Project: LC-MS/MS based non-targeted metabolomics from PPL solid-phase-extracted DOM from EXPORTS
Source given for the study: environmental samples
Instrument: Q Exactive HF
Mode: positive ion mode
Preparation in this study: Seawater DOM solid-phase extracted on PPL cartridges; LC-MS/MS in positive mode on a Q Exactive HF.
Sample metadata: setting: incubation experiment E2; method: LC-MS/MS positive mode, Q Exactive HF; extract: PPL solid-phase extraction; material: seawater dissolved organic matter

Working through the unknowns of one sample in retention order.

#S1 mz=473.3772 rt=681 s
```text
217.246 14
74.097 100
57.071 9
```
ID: Fragments with one fitting formula: 74.097 C4H12N+, 57.071 C4H9+. Tentative formulas, best first: C26H53N2O3S+ 0.27. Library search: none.

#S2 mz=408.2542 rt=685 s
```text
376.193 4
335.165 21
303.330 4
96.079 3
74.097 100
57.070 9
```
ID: Fragments with one fitting formula: 74.097 C4H12N+, 57.070 C4H9+. Tentative formulas, best first: C26H34NO3+ 0.43. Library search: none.

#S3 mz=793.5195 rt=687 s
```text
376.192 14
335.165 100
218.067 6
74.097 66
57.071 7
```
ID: Fragments with one fitting formula: 74.097 C4H12N+, 57.071 C4H9+. Formula: undetermined. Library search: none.

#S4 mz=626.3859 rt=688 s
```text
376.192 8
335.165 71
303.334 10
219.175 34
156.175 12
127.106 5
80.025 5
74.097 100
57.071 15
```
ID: Fragments with one fitting formula: 80.025 C3H2N3+, 74.097 C4H12N+, 57.071 C4H9+. Tentative formulas, best first: C40H52NO5+ 0.10. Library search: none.

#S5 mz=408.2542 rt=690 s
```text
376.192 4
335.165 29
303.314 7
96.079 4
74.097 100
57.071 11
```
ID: Tentative formulas, best first: C26H34NO3+ 0.56. The first would be C26H33NO3 as [M+H]+. Assuming C26H34NO3+: fragment formulas: 335.165 C22H23O3+, 74.097 C4H12N+, 57.071 C4H9+. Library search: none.

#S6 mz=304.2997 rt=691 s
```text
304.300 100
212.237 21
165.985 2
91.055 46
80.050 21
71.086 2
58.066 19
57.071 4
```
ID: Tentatively Benzododecinium, CCCCCCCCCCCC[N+](C)(C)Cc1ccccc1 or a related isomer (C21H38N, [M]+).
Peaks: m/z 304.300 C21H38N+ (precursor); m/z 212.237 C14H30N+ (loss of C7H8); m/z 91.055 C7H7+; m/z 80.050 C5H6N+; m/z 71.086 C5H11+; m/z 58.066 C3H8N+; m/z 57.071 C4H9+
Ranked candidates for C21H38N [M]+: 0.70 Benzododecinium, CCCCCCCCCCCC[N+](C)(C)Cc1ccccc1; 0.06 Cetylpyridinium, CCCCCCCCCCCCCCCC[n+]1ccccc1; 0.24 something else

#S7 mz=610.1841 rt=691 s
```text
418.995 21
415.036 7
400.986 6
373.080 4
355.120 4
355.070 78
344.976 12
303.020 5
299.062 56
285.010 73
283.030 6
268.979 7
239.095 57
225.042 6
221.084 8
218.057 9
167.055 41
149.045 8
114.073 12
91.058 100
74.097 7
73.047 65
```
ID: Likely siloxane background ion.

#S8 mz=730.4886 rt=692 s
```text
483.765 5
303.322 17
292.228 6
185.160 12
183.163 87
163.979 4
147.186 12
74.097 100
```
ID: Fragments with one fitting formula: 74.097 C4H12N+. Tentative formulas, best first: C42H68NO9+ 0.44. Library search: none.
